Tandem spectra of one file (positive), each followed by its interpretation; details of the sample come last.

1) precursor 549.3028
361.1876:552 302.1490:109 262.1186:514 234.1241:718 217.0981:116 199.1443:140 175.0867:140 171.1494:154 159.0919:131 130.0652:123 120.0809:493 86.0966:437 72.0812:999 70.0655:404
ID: C26H41N6O7+; most likely C26H40N6O7 as [M+H]+. No structure assigned. This scan alone may not settle the call. Estimated probability 0.89. It comes off at 2.4 min.
Peak assignments: 70.0655 = C4H8N+ | 72.0812 = C4H10N+ | 86.0966 = C5H12N+ | 130.0652 = C9H8N+ | 159.0919 = C10H11N2+ | 171.1494 = C9H19N2O+ | 175.0867 = C10H11N2O+ | 199.1443 = C10H19N2O2+ | 217.0981 = C12H13N2O2+ | 234.1241 = C12H16N3O2+ | 262.1186 = C13H16N3O3+ | 361.1876 = C18H25N4O4+ loss of C8H16N2O3
Possible structures for C26H40N6O7 [M+H]+ (probability): CC(NC(=O)C(NC(=O)C(NC(=O)C(Cc1ccccc1)NC(=O)C(N)CC(N)=O)C(C)C)C(C)C)C(=O)O (in silico): 16% | other: 84%

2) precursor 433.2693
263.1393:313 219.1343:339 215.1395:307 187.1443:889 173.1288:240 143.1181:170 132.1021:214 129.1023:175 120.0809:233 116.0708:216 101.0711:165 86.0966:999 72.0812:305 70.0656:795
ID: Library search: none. Formula candidates: C24H37N2O5+ (score 0.51, explains 100%). If C24H37N2O5+: fragment formulas: 263.1393 C14H19N2O3+, 219.1343 C9H19N2O4+, 215.1395 C10H19N2O3+, 187.1443 C9H19N2O2+, 173.1288 C8H17N2O2+, 143.1181 C7H15N2O+, 132.1021 C6H14NO2+, 129.1023 C6H13N2O+, 116.0708 C5H10NO2+, 101.0711 C4H9N2O+, 86.0966 C5H12N+, 72.0812 C4H10N+, 70.0656 C4H8N+. It comes off at 2.4 min.

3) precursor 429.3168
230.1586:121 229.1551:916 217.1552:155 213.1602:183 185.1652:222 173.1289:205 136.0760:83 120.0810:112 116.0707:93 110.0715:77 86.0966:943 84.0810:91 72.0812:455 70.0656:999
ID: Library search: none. No confident formula. Small ions: 173.1289 C8H17N2O2+, 136.0760 C8H10NO+, 116.0707 C5H10NO2+, 86.0966 C5H12N+, 84.0810 C5H10N+, 72.0812 C4H10N+, 70.0656 C4H8N+. Possible markers: 86.0966 (leucine or isoleucine immonium), 70.0656 (proline immonium). It comes off at 2.4 min.

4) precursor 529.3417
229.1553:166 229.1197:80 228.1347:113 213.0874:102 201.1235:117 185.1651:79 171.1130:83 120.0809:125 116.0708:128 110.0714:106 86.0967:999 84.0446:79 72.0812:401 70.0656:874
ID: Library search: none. No confident formula. Small ions: 116.0708 C5H10NO2+, 110.0714 C5H8N3+, 86.0967 C5H12N+, 84.0446 C4H6NO+, 72.0812 C4H10N+, 70.0656 C4H8N+. Possible markers: 86.0967 (leucine or isoleucine immonium), 70.0656 (proline immonium). It comes off at 2.4 min.

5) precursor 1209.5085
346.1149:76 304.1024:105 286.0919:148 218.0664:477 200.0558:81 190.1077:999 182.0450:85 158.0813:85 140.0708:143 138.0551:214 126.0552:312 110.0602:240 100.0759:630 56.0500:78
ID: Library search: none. No confident formula. Small ions: 140.0708 C7H10NO2+, 138.0551 C7H8NO2+, 126.0552 C6H8NO2+, 110.0602 C6H8NO+, 100.0759 C5H10NO+, 56.0500 C3H6N+. It comes off at 2.4 min.

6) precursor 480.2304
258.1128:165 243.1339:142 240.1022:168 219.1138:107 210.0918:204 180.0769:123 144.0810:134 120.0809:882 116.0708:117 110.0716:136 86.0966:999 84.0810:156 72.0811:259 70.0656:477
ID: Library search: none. No confident formula. Small ions: 144.0810 C10H10N+, 116.0708 C5H10NO2+, 86.0966 C5H12N+, 84.0810 C5H10N+, 72.0811 C4H10N+, 70.0656 C4H8N+. Possible markers: 86.0966 (leucine or isoleucine immonium), 84.0810 (lysine or pipecolate immonium), 70.0656 (proline immonium). It comes off at 2.4 min.

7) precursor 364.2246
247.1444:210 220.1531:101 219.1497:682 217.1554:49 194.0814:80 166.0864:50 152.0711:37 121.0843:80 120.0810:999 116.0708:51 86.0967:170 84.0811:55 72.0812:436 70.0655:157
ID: [M+H]+ of C19H29N3O4; a weak lead is Val-Phe-Val, CC(C)C(N)C(=O)NC(Cc1ccccc1)C(=O)NC(C(=O)O)C(C)C or something close to it. Class: Polypeptides. Estimated probability 0.52. It comes off at 2.4 min.
Peak assignments: 70.0655 = C4H8N+ | 72.0812 = C4H10N+ | 84.0811 = C5H10N+ | 86.0967 = C5H12N+ | 116.0708 = C5H10NO2+ | 166.0864 = C9H12NO2+ loss of C10H18N2O2 | 194.0814 = C10H12NO3+ loss of C9H18N2O | 217.1554 = C10H21N2O3+ loss of C9H9NO | 219.1497 = C13H19N2O+ loss of C6H11NO3 | 247.1444 = C14H19N2O2+ loss of C5H11NO2
Possible structures for C19H29N3O4 [M+H]+ (probability): Phe-Val-Val, CC(C)C(NC(=O)C(NC(=O)C(N)Cc1ccccc1)C(C)C)C(=O)O: 30% | Val-Phe-Val, CC(C)C(N)C(=O)NC(Cc1ccccc1)C(=O)NC(C(=O)O)C(C)C: 5% | other: 65%

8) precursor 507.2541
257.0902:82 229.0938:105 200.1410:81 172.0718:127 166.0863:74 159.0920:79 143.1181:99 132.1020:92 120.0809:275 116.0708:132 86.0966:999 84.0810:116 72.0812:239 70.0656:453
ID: Ion formula probably C23H35N6O7+. Estimated probability 0.54. It comes off at 2.4 min.
Peak assignments: 70.0656 = C4H8N+ | 72.0812 = C4H10N+ | 84.0810 = C5H10N+ | 86.0966 = C5H12N+ | 116.0708 = C5H10NO2+ | 132.1020 = C6H14NO2+ | 143.1181 = C7H15N2O+ | 159.0920 = C10H11N2+ | 166.0863 = C9H12NO2+ | 172.0718 = C6H10N3O3+ | 229.0938 = C8H13N4O4+

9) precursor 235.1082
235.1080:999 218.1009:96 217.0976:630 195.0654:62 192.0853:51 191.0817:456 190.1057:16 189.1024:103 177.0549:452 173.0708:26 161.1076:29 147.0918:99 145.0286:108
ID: [M+H]+ of C12H14N2O3; best candidate, uncertain: 4-(2-hydroxyethyl)-6,7-dimethyl-1H-quinoxaline-2,3-dione, Cc1cc2[nH]c(=O)c(=O)n(CCO)c2cc1C. Estimated probability 0.60. It comes off at 2.4 min.
Peak assignments: 145.0286 = C9H5O2+ loss of C3H10N2O | 147.0918 = C9H11N2+ loss of C3H4O3 | 161.1076 = C10H13N2+ loss of C2H2O3 | 173.0708 = C10H9N2O+ loss of C2H6O2 | 177.0549 = C10H9O3+ loss of C2H6N2 | 189.1024 = C11H13N2O+ loss of CH2O2 | 191.0817 = C10H11N2O2+ loss of C2H4O | 217.0976 = C12H13N2O2+ loss of H2O | 235.1080 = precursor
Possible structures for C12H14N2O3 [M+H]+ (probability): 4-(2-hydroxyethyl)-6,7-dimethyl-1H-quinoxaline-2,3-dione, Cc1cc2[nH]c(=O)c(=O)n(CCO)c2cc1C: 60% | 6-methyl-4-morpholin-4-yl-1H-furo[3,4-c]pyridin-3-one, Cc1cc2c(c(N3CCOCC3)n1)C(=O)OC2: 6% | other: 34%

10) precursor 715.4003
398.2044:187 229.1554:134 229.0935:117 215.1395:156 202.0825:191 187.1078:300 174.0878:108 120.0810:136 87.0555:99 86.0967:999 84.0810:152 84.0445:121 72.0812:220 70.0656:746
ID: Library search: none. No confident formula. Small ions: 87.0555 C3H7N2O+, 86.0967 C5H12N+, 84.0810 C5H10N+, 84.0445 C4H6NO+, 72.0812 C4H10N+, 70.0656 C4H8N+. Possible markers: 84.0810 (lysine or pipecolate immonium), 70.0656 (proline immonium). It comes off at 2.5 min.

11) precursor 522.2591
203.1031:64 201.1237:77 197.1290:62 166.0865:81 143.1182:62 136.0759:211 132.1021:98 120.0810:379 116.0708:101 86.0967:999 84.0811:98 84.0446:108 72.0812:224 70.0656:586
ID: C24H36N5O8+; most likely C24H35N5O8 as [M+H]+. No structure assigned. This scan alone may not settle the call. Estimated probability 0.77. It comes off at 2.5 min.
Peak assignments: 70.0656 = C4H8N+ | 72.0812 = C4H10N+ | 84.0446 = C4H6NO+ | 84.0811 = C5H10N+ | 86.0967 = C5H12N+ | 116.0708 = C5H10NO2+ | 132.1021 = C6H14NO2+ | 136.0759 = C8H10NO+ | 143.1182 = C7H15N2O+ | 166.0865 = C9H12NO2+ | 197.1290 = C10H17N2O2+ | 201.1237 = C9H17N2O3+ | 203.1031 = C8H15N2O4+
Possible structures for C24H35N5O8 [M+H]+ (probability): CC(C)CC(NC(=O)C(N)CCC(N)=O)C(=O)NC(CC(=O)O)C(=O)NC(Cc1ccccc1)C(=O)O (in silico): 11% | CCC(C)C(NC(=O)C(N)CCC(N)=O)C(=O)NC(CC(=O)O)C(=O)NC(Cc1ccccc1)C(=O)O (in silico): 3% | other: 86%

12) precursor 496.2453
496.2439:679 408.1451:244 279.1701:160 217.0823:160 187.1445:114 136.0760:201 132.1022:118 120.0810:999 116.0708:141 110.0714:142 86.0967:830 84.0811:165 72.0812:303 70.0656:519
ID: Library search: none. Formula candidates: C27H34N3O6+ (score 0.29, explains 100%). Small ions: 136.0760 C8H10NO+, 132.1022 C6H14NO2+, 116.0708 C5H10NO2+, 110.0714 C5H8N3+, 86.0967 C5H12N+, 84.0811 C5H10N+, 72.0812 C4H10N+, 70.0656 C4H8N+. Possible markers: 136.0760 (tyrosine immonium), 86.0967 (leucine or isoleucine immonium), 84.0811 (lysine or pipecolate immonium). It comes off at 2.5 min.

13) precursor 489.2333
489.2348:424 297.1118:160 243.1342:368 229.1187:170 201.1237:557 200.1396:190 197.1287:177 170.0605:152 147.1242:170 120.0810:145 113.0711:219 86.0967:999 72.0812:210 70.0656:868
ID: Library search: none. No confident formula. Small ions: 147.1242 C5H15N4O+, 113.0711 C5H9N2O+, 86.0967 C5H12N+, 72.0812 C4H10N+, 70.0656 C4H8N+. Possible markers: 86.0967 (leucine or isoleucine immonium), 70.0656 (proline immonium). It comes off at 2.5 min.

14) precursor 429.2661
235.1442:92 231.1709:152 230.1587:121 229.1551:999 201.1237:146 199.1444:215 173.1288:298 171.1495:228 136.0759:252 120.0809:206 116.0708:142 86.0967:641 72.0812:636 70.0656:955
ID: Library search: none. No confident formula. Small ions: 173.1288 C8H17N2O2+, 136.0759 C8H10NO+, 116.0708 C5H10NO2+, 86.0967 C5H12N+, 72.0812 C4H10N+, 70.0656 C4H8N+. Possible markers: 136.0759 (tyrosine immonium), 86.0967 (leucine or isoleucine immonium), 70.0656 (proline immonium). It comes off at 2.5 min.

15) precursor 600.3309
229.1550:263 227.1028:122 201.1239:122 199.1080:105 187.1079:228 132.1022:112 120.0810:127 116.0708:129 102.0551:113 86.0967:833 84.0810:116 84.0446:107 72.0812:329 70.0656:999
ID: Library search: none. No confident formula. Small ions: 132.1022 C6H14NO2+, 116.0708 C5H10NO2+, 102.0551 C4H8NO2+, 86.0967 C5H12N+, 84.0810 C5H10N+, 84.0446 C4H6NO+, 72.0812 C4H10N+, 70.0656 C4H8N+. Possible markers: 86.0967 (leucine or isoleucine immonium), 70.0656 (proline immonium). It comes off at 2.5 min.

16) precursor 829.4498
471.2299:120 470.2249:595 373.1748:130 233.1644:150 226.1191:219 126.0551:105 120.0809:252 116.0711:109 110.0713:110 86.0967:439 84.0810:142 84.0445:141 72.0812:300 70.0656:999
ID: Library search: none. No confident formula. Small ions: 116.0711 C5H10NO2+, 110.0713 C5H8N3+, 86.0967 C5H12N+, 84.0810 C5H10N+, 84.0445 C4H6NO+, 72.0812 C4H10N+, 70.0656 C4H8N+. Possible markers: 86.0967 (leucine or isoleucine immonium), 70.0656 (proline immonium). It comes off at 2.5 min.

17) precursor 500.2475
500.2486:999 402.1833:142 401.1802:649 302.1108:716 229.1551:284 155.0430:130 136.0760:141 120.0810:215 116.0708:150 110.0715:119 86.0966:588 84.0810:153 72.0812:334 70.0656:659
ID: C23H35N5NaO6+; most likely C23H35N5O6 as [M+Na]+. No structure assigned. This ion alone may not settle the call. Estimated probability 0.75. It comes off at 2.5 min.
Peak assignments: 70.0656 = C4H8N+ | 72.0812 = C4H10N+ | 84.0810 = C5H10N+ | 86.0966 = C5H12N+ | 110.0715 = C5H8N3+ | 116.0708 = C5H10NO2+ | 136.0760 = C8H10NO+ | 155.0430 = C4H8N2NaO3+ | 229.1551 = C11H21N2O3+ | 401.1802 = C18H26N4NaO5+ loss of C5H9NO | 500.2486 = precursor

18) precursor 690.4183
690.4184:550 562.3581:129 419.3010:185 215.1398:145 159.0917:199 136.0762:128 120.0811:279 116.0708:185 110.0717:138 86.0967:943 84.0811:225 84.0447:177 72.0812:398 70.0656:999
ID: C32H57N7NaO8+; most likely C32H57N7O8 as [M+Na]+. No structure assigned. This ion alone may not settle the call. Estimated probability 0.86. It comes off at 2.5 min.
Peak assignments: 70.0656 = C4H8N+ | 72.0812 = C4H10N+ | 84.0447 = C4H6NO+ | 84.0811 = C5H10N+ | 86.0967 = C5H12N+ | 110.0717 = C5H8N3+ | 116.0708 = C5H10NO2+ | 136.0762 = C8H10NO+ | 159.0917 = C10H11N2+ | 690.4184 = precursor

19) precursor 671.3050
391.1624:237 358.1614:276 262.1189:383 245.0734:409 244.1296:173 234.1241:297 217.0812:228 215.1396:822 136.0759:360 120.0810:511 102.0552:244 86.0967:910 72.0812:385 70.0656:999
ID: Ion formula probably C32H43N6O10+. The call may need more than this one scan. Estimated probability 0.56. It comes off at 2.5 min.
Peak assignments: 70.0656 = C4H8N+ | 72.0812 = C4H10N+ | 86.0967 = C5H12N+ | 102.0552 = C4H8NO2+ | 136.0759 = C8H10NO+ | 215.1396 = C10H19N2O3+ | 234.1241 = C12H16N3O2+ | 244.1296 = C10H18N3O4+ | 245.0734 = C4H13N4O8+ | 262.1189 = C13H16N3O3+

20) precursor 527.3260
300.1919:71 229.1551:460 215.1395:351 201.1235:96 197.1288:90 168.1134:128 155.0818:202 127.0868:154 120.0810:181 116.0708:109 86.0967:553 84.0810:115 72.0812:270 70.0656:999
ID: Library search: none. No confident formula. Small ions: 155.0818 C7H11N2O2+, 127.0868 C6H11N2O+, 116.0708 C5H10NO2+, 86.0967 C5H12N+, 84.0810 C5H10N+, 72.0812 C4H10N+, 70.0656 C4H8N+. Possible markers: 86.0967 (leucine or isoleucine immonium), 70.0656 (proline immonium). It comes off at 2.5 min.

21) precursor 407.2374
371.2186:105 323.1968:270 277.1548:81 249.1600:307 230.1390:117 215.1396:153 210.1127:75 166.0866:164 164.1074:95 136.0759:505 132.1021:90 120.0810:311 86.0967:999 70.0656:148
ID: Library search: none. Formula candidates: C18H35N2O8+ (score 0.21, explains 90%). Small ions: 164.1074 C10H14NO+, 136.0759 C8H10NO+, 132.1021 C6H14NO2+, 86.0967 C5H12N+, 70.0656 C4H8N+. Possible markers: 136.0759 (tyrosine immonium), 86.0967 (leucine or isoleucine immonium). It comes off at 2.5 min.

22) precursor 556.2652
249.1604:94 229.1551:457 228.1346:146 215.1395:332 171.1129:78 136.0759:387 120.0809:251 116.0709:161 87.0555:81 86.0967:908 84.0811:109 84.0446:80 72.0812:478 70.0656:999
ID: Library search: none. Formula candidates: C29H38N3O8+ (score 0.09, explains 100%). Small ions: 136.0759 C8H10NO+, 116.0709 C5H10NO2+, 87.0555 C3H7N2O+, 86.0967 C5H12N+, 84.0811 C5H10N+, 84.0446 C4H6NO+, 72.0812 C4H10N+, 70.0656 C4H8N+. Possible markers: 136.0759 (tyrosine immonium), 86.0967 (leucine or isoleucine immonium), 70.0656 (proline immonium). It comes off at 2.5 min.

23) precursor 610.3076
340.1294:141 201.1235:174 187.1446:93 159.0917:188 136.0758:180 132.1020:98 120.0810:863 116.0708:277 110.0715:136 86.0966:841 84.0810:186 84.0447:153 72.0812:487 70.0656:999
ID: Ion formula probably C27H48NO14+. The call may need more than this one scan. Estimated probability 0.58. It comes off at 2.5 min.

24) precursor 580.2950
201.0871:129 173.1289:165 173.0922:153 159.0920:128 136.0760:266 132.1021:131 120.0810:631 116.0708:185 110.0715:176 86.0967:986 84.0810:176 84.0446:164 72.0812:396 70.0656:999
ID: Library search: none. No confident formula. Small ions: 173.1289 C8H17N2O2+, 173.0922 C7H13N2O3+, 159.0920 C10H11N2+, 136.0760 C8H10NO+, 132.1021 C6H14NO2+, 116.0708 C5H10NO2+, 86.0967 C5H12N+, 84.0810 C5H10N+, 84.0446 C4H6NO+, 72.0812 C4H10N+, 70.0656 C4H8N+. Possible markers: 136.0760 (tyrosine immonium), 86.0967 (leucine or isoleucine immonium), 84.0810 (lysine or pipecolate immonium). It comes off at 2.5 min.

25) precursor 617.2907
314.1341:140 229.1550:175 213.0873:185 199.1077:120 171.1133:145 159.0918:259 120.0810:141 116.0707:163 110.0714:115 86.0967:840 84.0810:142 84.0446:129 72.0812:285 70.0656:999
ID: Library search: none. Formula candidates: C28H45N2O13+ (score 0.12, explains 96%). Small ions: 171.1133 C8H15N2O2+, 159.0918 C10H11N2+, 116.0707 C5H10NO2+, 110.0714 C5H8N3+, 86.0967 C5H12N+, 84.0810 C5H10N+, 84.0446 C4H6NO+, 72.0812 C4H10N+, 70.0656 C4H8N+. Possible markers: 159.0918 (tryptophan immonium), 86.0967 (leucine or isoleucine immonium), 70.0656 (proline immonium). It comes off at 2.5 min.

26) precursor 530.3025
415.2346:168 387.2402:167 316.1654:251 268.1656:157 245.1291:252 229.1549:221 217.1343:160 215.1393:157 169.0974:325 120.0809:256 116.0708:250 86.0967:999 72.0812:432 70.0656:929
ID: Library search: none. No confident formula. Small ions: 116.0708 C5H10NO2+, 86.0967 C5H12N+, 72.0812 C4H10N+, 70.0656 C4H8N+. Possible markers: 86.0967 (leucine or isoleucine immonium), 70.0656 (proline immonium). It comes off at 2.5 min.

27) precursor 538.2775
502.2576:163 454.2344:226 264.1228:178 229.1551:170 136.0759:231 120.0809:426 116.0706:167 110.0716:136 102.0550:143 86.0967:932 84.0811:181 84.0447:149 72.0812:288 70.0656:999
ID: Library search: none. No confident formula. Precursor loses 2 H2O to 502.2576. Small ions: 136.0759 C8H10NO+, 116.0706 C5H10NO2+, 102.0550 C4H8NO2+, 86.0967 C5H12N+, 84.0811 C5H10N+, 84.0447 C4H6NO+, 72.0812 C4H10N+, 70.0656 C4H8N+. Possible markers: 136.0759 (tyrosine immonium), 86.0967 (leucine or isoleucine immonium), 84.0811 (lysine or pipecolate immonium). It comes off at 2.5 min.

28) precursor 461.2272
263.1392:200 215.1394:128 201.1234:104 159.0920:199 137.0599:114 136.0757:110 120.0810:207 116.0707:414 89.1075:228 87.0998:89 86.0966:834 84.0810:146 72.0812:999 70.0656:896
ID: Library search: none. Formula candidates: C24H33N2O7+ (score 0.14, explains 91%). Small ions: 159.0920 C10H11N2+, 116.0707 C5H10NO2+, 89.1075 C4H13N2+, 86.0966 C5H12N+, 84.0810 C5H10N+, 72.0812 C4H10N+, 70.0656 C4H8N+. Possible markers: 159.0920 (tryptophan immonium), 86.0966 (leucine or isoleucine immonium), 70.0656 (proline immonium). It comes off at 2.6 min.

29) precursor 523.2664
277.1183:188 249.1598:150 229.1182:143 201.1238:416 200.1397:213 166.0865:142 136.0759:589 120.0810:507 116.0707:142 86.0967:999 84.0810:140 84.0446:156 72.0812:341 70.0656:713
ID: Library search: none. Formula candidates: C26H39N2O9+ (score 0.17, explains 95%). Small ions: 136.0759 C8H10NO+, 116.0707 C5H10NO2+, 86.0967 C5H12N+, 84.0810 C5H10N+, 84.0446 C4H6NO+, 72.0812 C4H10N+, 70.0656 C4H8N+. Possible markers: 136.0759 (tyrosine immonium), 86.0967 (leucine or isoleucine immonium), 84.0446 (glutamate or glutamine fragment). It comes off at 2.6 min.

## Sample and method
Species: Mus musculus
Acquired on: QExactive
Time: 1 week
Material: feces
Strain: DBA/2J
Title: Mouse Paroxetine administration
